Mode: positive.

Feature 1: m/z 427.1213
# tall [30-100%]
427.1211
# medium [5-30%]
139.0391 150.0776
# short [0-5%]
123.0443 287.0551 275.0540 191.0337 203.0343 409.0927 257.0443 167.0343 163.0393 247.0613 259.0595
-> Probably not a sample metabolite as such: calcium adduct ion, CaC17H27N2O6S+. Confidence 0.56. Energy setting: 27.5.

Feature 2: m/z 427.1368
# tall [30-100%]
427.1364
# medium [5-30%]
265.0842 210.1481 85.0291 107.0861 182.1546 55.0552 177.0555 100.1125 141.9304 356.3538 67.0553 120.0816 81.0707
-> Precursor loses C6H10O5 to 265.0842. Small ions: 107.0861 C8H11+, 100.1125 C6H14N+. Energy setting: 27.5.

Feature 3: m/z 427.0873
# tall [30-100%]
153.0184 [C7H5O4+]
# medium [5-30%]
113.0238 [C5H5O3+] 139.0389 [C7H7O3+] 171.0290 [C7H7O5+] 81.0341 [C5H5O+] 297.0602 [C13H13O8+] 127.0391 [C6H7O3+] 123.0441 [C7H7O2+] 287.0557 [C15H11O6+] 97.0291 [C5H5O2+] 143.0339 [C6H7O4+] 275.0549 [C14H11O6+]
# short [0-5%]
79.0185 [C5H3O+] 109.0289 [C6H5O2+]
-> [M+H]+ of C18H18O12; a weak lead is O=C(OCC1OC(Oc2coccc2=O)C(O)C(O)C1O)c1cc(O)c(O)c(O)c1 or something close to it. Confidence 0.65. Energy setting: 27.5.
Possible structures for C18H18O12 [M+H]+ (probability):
  65% O=C(OCC1OC(Oc2coccc2=O)C(O)C(O)C1O)c1cc(O)c(O)c(O)c1
  35% none of these

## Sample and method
Source given for the study: Persicaria chinensis
Instrument: Q Exactive
Study: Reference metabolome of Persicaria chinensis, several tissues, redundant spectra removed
